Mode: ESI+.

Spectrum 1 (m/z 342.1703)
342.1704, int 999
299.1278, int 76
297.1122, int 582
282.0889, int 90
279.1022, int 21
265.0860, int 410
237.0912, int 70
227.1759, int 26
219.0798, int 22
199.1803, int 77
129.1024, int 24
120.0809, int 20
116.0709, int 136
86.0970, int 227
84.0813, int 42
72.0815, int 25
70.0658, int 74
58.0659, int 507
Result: The ion is C20H24NO4+. Likely class: Aporphines. Observed at 146 s.
Annotated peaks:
  m/z 342.1704 C20H24NO4+ precursor
  m/z 299.1278 C18H19O4+ loss of C2H5N
  m/z 297.1122 C18H17O4+ loss of C2H7N
  m/z 282.0889 C17H14O4+•
  m/z 265.0860 C17H13O3+ loss of C3H11NO
  m/z 237.0912 C16H13O2+
  m/z 116.0709 C5H10NO2+
  m/z 86.0970 C5H12N+
  m/z 84.0813 C5H10N+
  m/z 72.0815 C4H10N+
  m/z 70.0658 C4H8N+
  m/z 58.0659 C3H8N+
Ranked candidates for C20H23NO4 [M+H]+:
  Magnoflorine, COc1cc2c3c(c1[O-])-c1c(ccc(OC)c1O)CC3[N+](C)(C)CC2 30%
  none of these 70%

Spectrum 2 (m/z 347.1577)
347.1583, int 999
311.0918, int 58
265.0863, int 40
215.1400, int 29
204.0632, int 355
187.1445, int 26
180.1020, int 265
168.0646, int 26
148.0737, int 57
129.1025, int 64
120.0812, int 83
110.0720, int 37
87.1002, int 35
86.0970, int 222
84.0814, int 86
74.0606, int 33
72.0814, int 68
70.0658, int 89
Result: Ion formula probably C16H24N2NaO5+. This ion alone may not settle the call. Observed at 157 s.
Annotated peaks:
  m/z 347.1583 C16H24N2NaO5+ precursor
  m/z 204.0632 C9H11NNaO3+
  m/z 187.1445 C9H19N2O2+
  m/z 180.1020 C10H14NO2+
  m/z 148.0737 C7H11NNaO+
  m/z 129.1025 C6H13N2O+
  m/z 120.0812 C8H10N+
  m/z 86.0970 C5H12N+
  m/z 84.0814 C5H10N+
  m/z 74.0606 C3H8NO+
  m/z 72.0814 C4H10N+
  m/z 70.0658 C4H8N+

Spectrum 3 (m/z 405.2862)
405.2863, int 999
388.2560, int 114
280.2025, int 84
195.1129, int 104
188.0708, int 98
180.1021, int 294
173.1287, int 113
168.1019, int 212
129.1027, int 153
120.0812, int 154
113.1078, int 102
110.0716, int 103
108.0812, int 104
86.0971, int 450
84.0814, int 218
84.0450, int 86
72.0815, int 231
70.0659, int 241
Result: Ion formula probably C22H37N4O3+. This scan alone may not settle the call. Observed at 150 s.
Annotated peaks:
  m/z 405.2863 C22H37N4O3+ precursor
  m/z 280.2025 C15H26N3O2+
  m/z 195.1129 C10H15N2O2+
  m/z 188.0708 C11H10NO2+
  m/z 180.1021 C10H14NO2+
  m/z 173.1287 C8H17N2O2+
  m/z 168.1019 C9H14NO2+
  m/z 129.1027 C6H13N2O+
  m/z 120.0812 C8H10N+
  m/z 113.1078 C6H13N2+
  m/z 110.0716 C5H8N3+
  m/z 108.0812 C7H10N+
  m/z 86.0971 C5H12N+
  m/z 84.0814 C5H10N+
  m/z 84.0450 C4H6NO+
  m/z 72.0815 C4H10N+
  m/z 70.0659 C4H8N+

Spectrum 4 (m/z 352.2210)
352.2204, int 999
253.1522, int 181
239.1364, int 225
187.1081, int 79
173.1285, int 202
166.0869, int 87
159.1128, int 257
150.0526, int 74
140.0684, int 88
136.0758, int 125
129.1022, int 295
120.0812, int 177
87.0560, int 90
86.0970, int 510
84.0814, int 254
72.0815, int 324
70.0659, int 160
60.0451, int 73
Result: Likely formula C16H31N3O4 ([M+Na]+, ion C16H31N3NaO4+). Observed at 144 s.
Annotated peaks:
  m/z 352.2204 C16H31N3NaO4+ precursor
  m/z 253.1522 C11H22N2NaO3+ loss of C5H9NO
  m/z 239.1364 C10H20N2NaO3+
  m/z 187.1081 C8H15N2O3+
  m/z 173.1285 C8H17N2O2+
  m/z 166.0869 C9H12NO2+
  m/z 159.1128 C7H15N2O2+
  m/z 150.0526 C6H9NNaO2+
  m/z 140.0684 C5H11NNaO2+
  m/z 136.0758 C8H10NO+
  m/z 129.1022 C6H13N2O+
  m/z 120.0812 C8H10N+
  m/z 87.0560 C3H7N2O+
  m/z 86.0970 C5H12N+
  m/z 84.0814 C5H10N+
  m/z 72.0815 C4H10N+
  m/z 70.0659 C4H8N+
  m/z 60.0451 C2H6NO+
Ranked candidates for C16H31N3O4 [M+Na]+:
  Val-Val-Ile, CCC(C)C(NC(=O)C(NC(=O)C(N)C(C)C)C(C)C)C(=O)O 10%
  Val-Val-Leu, CC(C)CC(NC(=O)C(NC(=O)C(N)C(C)C)C(C)C)C(=O)O 3%
  none of these 87%

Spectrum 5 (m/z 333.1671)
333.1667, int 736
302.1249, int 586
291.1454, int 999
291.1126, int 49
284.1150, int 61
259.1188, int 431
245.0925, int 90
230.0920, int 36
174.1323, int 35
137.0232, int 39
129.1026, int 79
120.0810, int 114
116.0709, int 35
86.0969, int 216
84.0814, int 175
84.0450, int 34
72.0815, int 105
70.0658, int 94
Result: Neutral losses: CH5N to 302.1249. Low-mass fragments fit 129.1026 C6H13N2O+, 120.0810 C8H10N+, 86.0969 C5H12N+, 84.0814 C5H10N+, 72.0815 C4H10N+, 70.0658 C4H8N+. Formula candidates: C15H21N6O3+ (score 0.19, explains 94%). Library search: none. Observed at 159 s.

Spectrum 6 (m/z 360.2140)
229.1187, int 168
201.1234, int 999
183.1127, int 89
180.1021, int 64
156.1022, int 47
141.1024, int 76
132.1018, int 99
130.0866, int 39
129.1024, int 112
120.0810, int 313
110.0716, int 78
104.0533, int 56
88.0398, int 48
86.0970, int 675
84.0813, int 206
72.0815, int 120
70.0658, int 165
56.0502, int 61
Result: [M+H]+ of C16H29N3O6; a weak lead is Leu-Asp-Ile, CCC(C)C(NC(=O)C(CC(=O)O)NC(=O)C(N)CC(C)C)C(=O)O or something close to it. Observed at 158 s.
Annotated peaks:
  m/z 229.1187 C10H17N2O4+
  m/z 201.1234 C9H17N2O3+
  m/z 183.1127 C9H15N2O2+
  m/z 180.1021 C10H14NO2+
  m/z 156.1022 C8H14NO2+
  m/z 141.1024 C7H13N2O+
  m/z 132.1018 C6H14NO2+
  m/z 129.1024 C6H13N2O+
  m/z 120.0810 C8H10N+
  m/z 110.0716 C5H8N3+
  m/z 88.0398 C3H6NO2+
  m/z 86.0970 C5H12N+
  m/z 84.0813 C5H10N+
  m/z 72.0815 C4H10N+
  m/z 70.0658 C4H8N+
  m/z 56.0502 C3H6N+
Ranked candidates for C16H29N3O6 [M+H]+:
  Ile-Asp-Ile, CCC(C)C(N)C(=O)NC(CC(=O)O)C(=O)NC(C(=O)O)C(C)CC 11%
  Leu-Asp-Leu, CC(C)CC(N)C(=O)NC(CC(=O)O)C(=O)NC(CC(C)C)C(=O)O 8%
  Leu-Asp-Ile, CCC(C)C(NC(=O)C(CC(=O)O)NC(=O)C(N)CC(C)C)C(=O)O 7%
  Ile-Asp-Leu, CCC(C)C(N)C(=O)NC(CC(=O)O)C(=O)NC(CC(C)C)C(=O)O 6%
  none of these 68%

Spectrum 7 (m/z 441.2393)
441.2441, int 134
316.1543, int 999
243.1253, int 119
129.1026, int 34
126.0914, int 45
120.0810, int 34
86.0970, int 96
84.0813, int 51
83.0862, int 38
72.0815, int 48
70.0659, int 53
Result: Low-mass fragments fit 86.0970 C5H12N+, 84.0813 C5H10N+, 70.0659 C4H8N+. Formula candidates: C25H33N2O5+ (score 0.26, explains 93%). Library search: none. Observed at 158 s.

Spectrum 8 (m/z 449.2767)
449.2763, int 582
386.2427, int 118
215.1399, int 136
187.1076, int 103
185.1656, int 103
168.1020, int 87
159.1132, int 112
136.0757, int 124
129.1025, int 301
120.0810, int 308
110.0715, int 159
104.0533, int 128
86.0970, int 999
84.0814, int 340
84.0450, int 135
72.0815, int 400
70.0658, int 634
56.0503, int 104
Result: Low-mass fragments fit 159.1132 C7H15N2O2+, 129.1025 C6H13N2O+, 120.0810 C8H10N+, 86.0970 C5H12N+, 84.0814 C5H10N+, 84.0450 C4H6NO+, 72.0815 C4H10N+, 70.0658 C4H8N+, 56.0503 C3H6N+. No confident formula. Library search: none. Observed at 159 s.

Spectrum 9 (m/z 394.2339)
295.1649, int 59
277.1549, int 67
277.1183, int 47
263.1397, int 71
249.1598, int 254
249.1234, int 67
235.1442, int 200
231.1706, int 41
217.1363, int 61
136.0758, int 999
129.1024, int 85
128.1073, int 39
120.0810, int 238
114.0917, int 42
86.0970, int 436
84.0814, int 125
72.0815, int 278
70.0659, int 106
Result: Likely formula C20H31N3O5 ([M+H]+, ion C20H32N3O5+). Observed at 152 s.
Annotated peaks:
  m/z 295.1649 C15H23N2O4+ loss of C5H9NO
  m/z 277.1549 C15H21N2O3+
  m/z 277.1183 C14H17N2O4+
  m/z 263.1397 C14H19N2O3+
  m/z 249.1598 C14H21N2O2+
  m/z 249.1234 C13H17N2O3+
  m/z 235.1442 C13H19N2O2+
  m/z 231.1706 C11H23N2O3+
  m/z 136.0758 C8H10NO+
  m/z 129.1024 C6H13N2O+
  m/z 120.0810 C8H10N+
  m/z 114.0917 C6H12NO+
  m/z 86.0970 C5H12N+
  m/z 84.0814 C5H10N+
  m/z 72.0815 C4H10N+
  m/z 70.0659 C4H8N+
Ranked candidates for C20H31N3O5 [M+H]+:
  Tyr-Val-Leu, CC(C)CC(NC(=O)C(NC(=O)C(N)Cc1ccc(O)cc1)C(C)C)C(=O)O 7%
  Val-Tyr-Ile, CCC(C)C(NC(=O)C(Cc1ccc(O)cc1)NC(=O)C(N)C(C)C)C(=O)O 3%
  none of these 90%

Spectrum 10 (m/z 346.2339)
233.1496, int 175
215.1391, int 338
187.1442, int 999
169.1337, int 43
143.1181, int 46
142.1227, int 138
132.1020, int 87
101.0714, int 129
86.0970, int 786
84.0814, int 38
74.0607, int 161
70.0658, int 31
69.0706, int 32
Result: [M+H]+ of C16H31N3O5; a weak lead is Thr-Leu-Ile, CCC(C)C(NC(=O)C(CC(C)C)NC(=O)C(N)C(C)O)C(=O)O or something close to it. Observed at 151 s.
Annotated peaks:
  m/z 233.1496 C10H21N2O4+
  m/z 215.1391 C10H19N2O3+
  m/z 187.1442 C9H19N2O2+
  m/z 169.1337 C9H17N2O+
  m/z 143.1181 C7H15N2O+
  m/z 142.1227 C8H16NO+
  m/z 132.1020 C6H14NO2+
  m/z 101.0714 C4H9N2O+
  m/z 86.0970 C5H12N+
  m/z 74.0607 C3H8NO+
Ranked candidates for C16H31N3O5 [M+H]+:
  Thr-Ile-Ile, CCC(C)C(NC(=O)C(NC(=O)C(N)C(C)O)C(C)CC)C(=O)O 13%
  Thr-Ile-Leu, CCC(C)C(NC(=O)C(N)C(C)O)C(=O)NC(CC(C)C)C(=O)O 7%
  Thr-Leu-Ile, CCC(C)C(NC(=O)C(CC(C)C)NC(=O)C(N)C(C)O)C(=O)O 5%
  none of these 75%

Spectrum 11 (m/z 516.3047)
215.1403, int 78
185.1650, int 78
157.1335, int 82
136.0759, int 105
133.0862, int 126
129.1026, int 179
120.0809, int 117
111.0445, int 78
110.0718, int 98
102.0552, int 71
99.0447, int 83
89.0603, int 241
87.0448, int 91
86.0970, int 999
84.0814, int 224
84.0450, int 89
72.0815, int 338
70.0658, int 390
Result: Likely formula C23H41N5O8 ([M+H]+, ion C23H42N5O8+). This scan alone may not settle the call. Observed at 153 s.
Annotated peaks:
  m/z 215.1403 C10H19N2O3+
  m/z 185.1650 C10H21N2O+
  m/z 157.1335 C8H17N2O+
  m/z 136.0759 C8H10NO+
  m/z 133.0862 C6H13O3+
  m/z 129.1026 C6H13N2O+
  m/z 120.0809 C8H10N+
  m/z 111.0445 C6H7O2+
  m/z 110.0718 C5H8N3+
  m/z 102.0552 C4H8NO2+
  m/z 99.0447 C5H7O2+
  m/z 89.0603 C4H9O2+
  m/z 87.0448 C4H7O2+
  m/z 86.0970 C5H12N+
  m/z 84.0814 C5H10N+
  m/z 84.0450 C4H6NO+
  m/z 72.0815 C4H10N+
  m/z 70.0658 C4H8N+

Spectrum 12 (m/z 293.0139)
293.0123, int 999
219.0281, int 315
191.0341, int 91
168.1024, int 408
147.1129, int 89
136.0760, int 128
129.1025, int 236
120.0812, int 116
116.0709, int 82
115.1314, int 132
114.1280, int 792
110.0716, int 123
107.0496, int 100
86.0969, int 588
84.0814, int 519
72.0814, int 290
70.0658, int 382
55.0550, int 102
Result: Low-mass fragments fit 86.0969 C5H12N+, 84.0814 C5H10N+, 72.0814 C4H10N+, 70.0658 C4H8N+, 55.0550 C4H7+. No confident formula. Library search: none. Observed at 143 s.

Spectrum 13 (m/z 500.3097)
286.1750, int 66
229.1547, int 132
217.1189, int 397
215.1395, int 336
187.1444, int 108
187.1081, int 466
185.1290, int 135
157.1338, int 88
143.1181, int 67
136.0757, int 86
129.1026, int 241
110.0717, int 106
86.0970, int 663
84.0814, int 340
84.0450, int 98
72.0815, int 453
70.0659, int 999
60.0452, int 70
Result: Ion formula probably C23H42N5O7+. Observed at 145 s.
Annotated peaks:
  m/z 229.1547 C11H21N2O3+
  m/z 217.1189 C9H17N2O4+
  m/z 215.1395 C10H19N2O3+
  m/z 187.1444 C9H19N2O2+
  m/z 187.1081 C8H15N2O3+
  m/z 185.1290 C9H17N2O2+
  m/z 157.1338 C8H17N2O+
  m/z 143.1181 C7H15N2O+
  m/z 136.0757 C8H10NO+
  m/z 129.1026 C6H13N2O+
  m/z 110.0717 C5H8N3+
  m/z 86.0970 C5H12N+
  m/z 84.0814 C5H10N+
  m/z 84.0450 C4H6NO+
  m/z 72.0815 C4H10N+
  m/z 70.0659 C4H8N+
  m/z 60.0452 C2H6NO+

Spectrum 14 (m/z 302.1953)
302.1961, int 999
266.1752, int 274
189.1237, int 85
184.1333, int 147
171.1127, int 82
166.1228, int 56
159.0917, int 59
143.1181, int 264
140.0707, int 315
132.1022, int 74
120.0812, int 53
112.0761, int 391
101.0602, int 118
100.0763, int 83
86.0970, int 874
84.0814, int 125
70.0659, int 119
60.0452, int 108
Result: Likely formula C15H27NO5 ([M+H]+, ion C15H28NO5+). This scan alone may not settle the call. Observed at 147 s.
Annotated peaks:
  m/z 302.1961 C15H28NO5+ precursor
  m/z 266.1752 C15H24NO3+ loss of 2 H2O
  m/z 184.1333 C10H18NO2+
  m/z 166.1228 C10H16NO+
  m/z 140.0707 C7H10NO2+
  m/z 132.1022 C6H14NO2+
  m/z 120.0812 C8H10N+
  m/z 112.0761 C6H10NO+
  m/z 101.0602 C5H9O2+
  m/z 100.0763 C5H10NO+
  m/z 86.0970 C5H12N+
  m/z 84.0814 C5H10N+
  m/z 70.0659 C4H8N+
  m/z 60.0452 C2H6NO+

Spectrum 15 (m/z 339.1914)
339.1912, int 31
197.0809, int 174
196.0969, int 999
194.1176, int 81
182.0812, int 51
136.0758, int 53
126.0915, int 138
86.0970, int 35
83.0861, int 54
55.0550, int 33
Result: Ion formula probably C17H27N2O5+. This ion alone may not settle the call. Observed at 156 s.
Annotated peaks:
  m/z 339.1912 C17H27N2O5+ precursor
  m/z 197.0809 C10H13O4+
  m/z 196.0969 C10H14NO3+
  m/z 194.1176 C11H16NO2+
  m/z 182.0812 C9H12NO3+
  m/z 136.0758 C8H10NO+
  m/z 126.0915 C7H12NO+
  m/z 83.0861 C6H11+

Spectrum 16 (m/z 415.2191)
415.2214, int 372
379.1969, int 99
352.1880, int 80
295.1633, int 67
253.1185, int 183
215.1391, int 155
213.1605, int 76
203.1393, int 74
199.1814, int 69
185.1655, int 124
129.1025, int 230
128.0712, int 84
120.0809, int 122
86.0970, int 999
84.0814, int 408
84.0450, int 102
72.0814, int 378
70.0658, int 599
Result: Ion formula probably C18H31N4O7+. This ion alone may not settle the call. Observed at 154 s.
Annotated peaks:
  m/z 415.2214 C18H31N4O7+ precursor
  m/z 379.1969 C18H27N4O5+ loss of 2 H2O
  m/z 352.1880 C17H26N3O5+ loss of CH5NO2
  m/z 253.1185 C12H17N2O4+
  m/z 215.1391 C10H19N2O3+
  m/z 213.1605 C11H21N2O2+
  m/z 203.1393 C9H19N2O3+
  m/z 199.1814 C11H23N2O+
  m/z 185.1655 C10H21N2O+
  m/z 129.1025 C6H13N2O+
  m/z 128.0712 C6H10NO2+
  m/z 120.0809 C8H10N+
  m/z 86.0970 C5H12N+
  m/z 84.0814 C5H10N+
  m/z 84.0450 C4H6NO+
  m/z 72.0814 C4H10N+
  m/z 70.0658 C4H8N+

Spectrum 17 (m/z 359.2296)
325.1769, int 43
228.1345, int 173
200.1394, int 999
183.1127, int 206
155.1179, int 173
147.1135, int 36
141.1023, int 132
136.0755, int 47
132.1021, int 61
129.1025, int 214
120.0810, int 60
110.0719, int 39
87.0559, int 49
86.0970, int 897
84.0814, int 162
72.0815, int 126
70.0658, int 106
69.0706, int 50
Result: [M+H]+ of C16H30N4O5; a weak lead is Asn-Leu-Ile, CCC(C)C(NC(=O)C(CC(C)C)NC(=O)C(N)CC(N)=O)C(=O)O or something close to it. Observed at 142 s.
Annotated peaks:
  m/z 228.1345 C10H18N3O3+
  m/z 200.1394 C9H18N3O2+
  m/z 183.1127 C9H15N2O2+
  m/z 155.1179 C8H15N2O+
  m/z 141.1023 C7H13N2O+
  m/z 136.0755 C8H10NO+
  m/z 132.1021 C6H14NO2+
  m/z 129.1025 C6H13N2O+
  m/z 120.0810 C8H10N+
  m/z 87.0559 C3H7N2O+
  m/z 86.0970 C5H12N+
  m/z 84.0814 C5H10N+
  m/z 72.0815 C4H10N+
  m/z 70.0658 C4H8N+
  m/z 69.0706 C5H9+
Ranked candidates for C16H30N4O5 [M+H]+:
  Asn-Ile-Ile, CCC(C)C(NC(=O)C(NC(=O)C(N)CC(N)=O)C(C)CC)C(=O)O 10%
  Asn-Ile-Leu, CCC(C)C(NC(=O)C(N)CC(N)=O)C(=O)NC(CC(C)C)C(=O)O 4%
  Asn-Leu-Ile, CCC(C)C(NC(=O)C(CC(C)C)NC(=O)C(N)CC(N)=O)C(=O)O 4%
  none of these 82%

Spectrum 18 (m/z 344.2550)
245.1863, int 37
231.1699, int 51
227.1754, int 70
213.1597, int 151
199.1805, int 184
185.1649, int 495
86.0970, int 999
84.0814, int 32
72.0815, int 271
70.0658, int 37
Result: [M+H]+ of C17H33N3O4; a weak lead is Val-Leu-Ile, CCC(C)C(NC(=O)C(CC(C)C)NC(=O)C(N)C(C)C)C(=O)O or something close to it. Observed at 155 s.
Annotated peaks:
  m/z 231.1699 C11H23N2O3+
  m/z 227.1754 C12H23N2O2+
  m/z 213.1597 C11H21N2O2+
  m/z 199.1805 C11H23N2O+
  m/z 185.1649 C10H21N2O+
  m/z 86.0970 C5H12N+
  m/z 72.0815 C4H10N+

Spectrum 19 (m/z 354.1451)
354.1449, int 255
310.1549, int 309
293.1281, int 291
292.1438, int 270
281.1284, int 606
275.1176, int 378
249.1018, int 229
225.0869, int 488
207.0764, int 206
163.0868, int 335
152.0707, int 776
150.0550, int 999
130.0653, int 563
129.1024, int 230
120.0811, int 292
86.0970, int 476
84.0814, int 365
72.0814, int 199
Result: Tentatively Cc1ncc(CO)c(C2NC(C(=O)O)Cc3c2[nH]c2ccccc32)c1O (C19H19N3O4, [M+H]+). Observed at 142 s.
Annotated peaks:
  m/z 354.1449 C19H20N3O4+ precursor
  m/z 310.1549 C18H20N3O2+ loss of CO2
  m/z 293.1281 C18H17N2O2+ loss of CH3NO2
  m/z 292.1438 C18H18N3O+ loss of CH2O3
  m/z 281.1284 C17H17N2O2+ loss of C2H3NO2
  m/z 275.1176 C18H15N2O+ loss of CH5NO3
  m/z 249.1018 C16H13N2O+
  m/z 225.0869 C10H13N2O4+
  m/z 207.0764 C10H11N2O3+
  m/z 163.0868 C9H11N2O+
  m/z 152.0707 C8H10NO2+
  m/z 150.0550 C8H8NO2+
  m/z 130.0653 C9H8N+
  m/z 129.1024 C6H13N2O+
  m/z 120.0811 C8H10N+
  m/z 86.0970 C5H12N+
  m/z 84.0814 C5H10N+
  m/z 72.0814 C4H10N+
Ranked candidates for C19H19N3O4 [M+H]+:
  Cc1ncc(CO)c(C2NC(C(=O)O)Cc3c2[nH]c2ccccc32)c1O 51%
  none of these 49%

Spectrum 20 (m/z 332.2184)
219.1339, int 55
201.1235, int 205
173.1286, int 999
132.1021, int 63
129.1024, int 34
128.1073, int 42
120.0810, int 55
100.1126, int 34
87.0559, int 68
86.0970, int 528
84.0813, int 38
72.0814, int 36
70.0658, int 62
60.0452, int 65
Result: [M+H]+ of C15H29N3O5; a weak lead is Ser-Ile-Leu, CCC(C)C(NC(=O)C(N)CO)C(=O)NC(CC(C)C)C(=O)O or something close to it. Observed at 154 s.
Annotated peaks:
  m/z 219.1339 C9H19N2O4+
  m/z 201.1235 C9H17N2O3+
  m/z 173.1286 C8H17N2O2+
  m/z 132.1021 C6H14NO2+
  m/z 128.1073 C7H14NO+
  m/z 120.0810 C8H10N+
  m/z 87.0559 C3H7N2O+
  m/z 86.0970 C5H12N+
  m/z 70.0658 C4H8N+
  m/z 60.0452 C2H6NO+
Ranked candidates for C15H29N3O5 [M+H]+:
  Ser-Ile-Ile, CCC(C)C(NC(=O)C(NC(=O)C(N)CO)C(C)CC)C(=O)O 16%
  Ser-Ile-Leu, CCC(C)C(NC(=O)C(N)CO)C(=O)NC(CC(C)C)C(=O)O 10%
  Ser-Leu-Leu, CC(C)CC(NC(=O)C(CC(C)C)NC(=O)C(N)CO)C(=O)O 4%
  Ser-Leu-Ile, CCC(C)C(NC(=O)C(CC(C)C)NC(=O)C(N)CO)C(=O)O 4%
  none of these 66%

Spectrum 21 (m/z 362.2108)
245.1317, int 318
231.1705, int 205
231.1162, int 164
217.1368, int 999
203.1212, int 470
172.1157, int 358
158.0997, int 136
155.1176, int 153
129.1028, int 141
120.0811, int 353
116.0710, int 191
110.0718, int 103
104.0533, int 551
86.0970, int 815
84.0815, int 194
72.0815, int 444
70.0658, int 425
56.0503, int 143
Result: Likely formula C16H31N3O4S ([M+H]+, ion C16H32N3O4S+). Observed at 153 s.
Annotated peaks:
  m/z 245.1317 C11H21N2O2S+
  m/z 231.1705 C11H23N2O3+
  m/z 231.1162 C10H19N2O2S+
  m/z 217.1368 C10H21N2OS+
  m/z 203.1212 C9H19N2OS+
  m/z 172.1157 C9H18NS+
  m/z 158.0997 C8H16NS+
  m/z 155.1176 C8H15N2O+
  m/z 129.1028 C6H13N2O+
  m/z 120.0811 C8H10N+
  m/z 116.0710 C5H10NO2+
  m/z 110.0718 C5H8N3+
  m/z 104.0533 C4H10NS+
  m/z 86.0970 C5H12N+
  m/z 84.0815 C5H10N+
  m/z 72.0815 C4H10N+
  m/z 70.0658 C4H8N+
  m/z 56.0503 C3H6N+
Ranked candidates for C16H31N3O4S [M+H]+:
  Met-Ile-Val, CCC(C)C(NC(=O)C(N)CCSC)C(=O)NC(C(=O)O)C(C)C 11%
  Met-Leu-Val, CSCCC(N)C(=O)NC(CC(C)C)C(=O)NC(C(=O)O)C(C)C 9%
  none of these 80%

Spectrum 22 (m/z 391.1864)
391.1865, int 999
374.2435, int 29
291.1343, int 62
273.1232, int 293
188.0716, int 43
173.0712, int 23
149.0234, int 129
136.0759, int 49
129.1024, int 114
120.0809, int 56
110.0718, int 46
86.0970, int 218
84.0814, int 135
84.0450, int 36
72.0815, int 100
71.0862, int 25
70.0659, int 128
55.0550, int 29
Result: Formula candidates: C20H27N2O6+ (score 0.54, explains 93%). If right, neutral C20H26N2O6, [M+H]+. Assuming C20H27N2O6+: fragment formulas: 291.1343 C15H19N2O4+, 273.1232 C15H17N2O3+, 188.0716 C11H10NO2+, 173.0712 C10H9N2O+, 149.0234 C8H5O3+, 136.0759 C8H10NO+, 129.1024 C6H13N2O+, 120.0809 C8H10N+, 86.0970 C5H12N+, 84.0814 C5H10N+, 84.0450 C4H6NO+, 72.0815 C4H10N+, 71.0862 C5H11+, 70.0659 C4H8N+, 55.0550 C4H7+. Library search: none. Observed at 148 s.

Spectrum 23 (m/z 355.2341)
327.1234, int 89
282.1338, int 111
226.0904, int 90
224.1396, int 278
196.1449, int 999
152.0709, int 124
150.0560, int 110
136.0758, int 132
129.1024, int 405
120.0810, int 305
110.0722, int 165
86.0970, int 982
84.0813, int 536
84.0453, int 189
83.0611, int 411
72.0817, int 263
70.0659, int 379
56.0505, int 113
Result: Formula candidates: C17H31N4O4+ (score 0.52, explains 88%). If right, neutral C17H30N4O4, [M+H]+. Assuming C17H31N4O4+: peaks explained: 224.1396 C11H18N3O2+, 196.1449 C10H18N3O+, 152.0709 C8H10NO2+, 150.0560 C8H8NO2+, 136.0758 C8H10NO+, 129.1024 C6H13N2O+, 120.0810 C8H10N+, 110.0722 C5H8N3+, 86.0970 C5H12N+, 84.0813 C5H10N+, 84.0453 C4H6NO+, 83.0611 C4H7N2+, 72.0817 C4H10N+, 70.0659 C4H8N+, 56.0505 C3H6N+. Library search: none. Observed at 150 s.

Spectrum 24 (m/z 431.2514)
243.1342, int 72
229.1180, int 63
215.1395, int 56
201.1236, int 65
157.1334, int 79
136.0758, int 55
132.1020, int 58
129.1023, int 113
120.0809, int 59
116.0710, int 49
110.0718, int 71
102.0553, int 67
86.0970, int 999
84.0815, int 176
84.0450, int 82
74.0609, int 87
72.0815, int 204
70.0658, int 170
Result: [M+H]+ of C19H34N4O7; a weak lead is CCC(C)C(N)C(=O)NC(C)C(=O)NC(C(=O)NC(CCC(=O)O)C(=O)O)C(C)C or something close to it. Observed at 140 s.
Annotated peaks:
  m/z 243.1342 C11H19N2O4+
  m/z 229.1180 C10H17N2O4+
  m/z 215.1395 C10H19N2O3+
  m/z 201.1236 C9H17N2O3+
  m/z 157.1334 C8H17N2O+
  m/z 136.0758 C8H10NO+
  m/z 132.1020 C6H14NO2+
  m/z 129.1023 C6H13N2O+
  m/z 120.0809 C8H10N+
  m/z 116.0710 C5H10NO2+
  m/z 110.0718 C5H8N3+
  m/z 102.0553 C4H8NO2+
  m/z 86.0970 C5H12N+
  m/z 84.0815 C5H10N+
  m/z 84.0450 C4H6NO+
  m/z 74.0609 C3H8NO+
  m/z 72.0815 C4H10N+
  m/z 70.0658 C4H8N+

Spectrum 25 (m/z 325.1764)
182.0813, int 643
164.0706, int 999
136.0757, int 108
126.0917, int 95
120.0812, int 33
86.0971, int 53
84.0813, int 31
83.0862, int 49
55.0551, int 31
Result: Ion formula probably C16H25N2O5+. This ion alone may not settle the call. Observed at 157 s.
Annotated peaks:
  m/z 182.0813 C9H12NO3+
  m/z 164.0706 C9H10NO2+
  m/z 136.0757 C8H10NO+
  m/z 126.0917 C7H12NO+
  m/z 86.0971 C5H12N+
  m/z 83.0862 C6H11+

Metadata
Organism: Homo sapiens
Instrument: Q Exactive
This injection: time: visit T3; extract: methanol-water (1:1); treatment: anti-inflammatory diet; method: C18 reverse phase, ESI positive, Q Exactive; material: feces; clinical group: rheumatoid arthritis
Data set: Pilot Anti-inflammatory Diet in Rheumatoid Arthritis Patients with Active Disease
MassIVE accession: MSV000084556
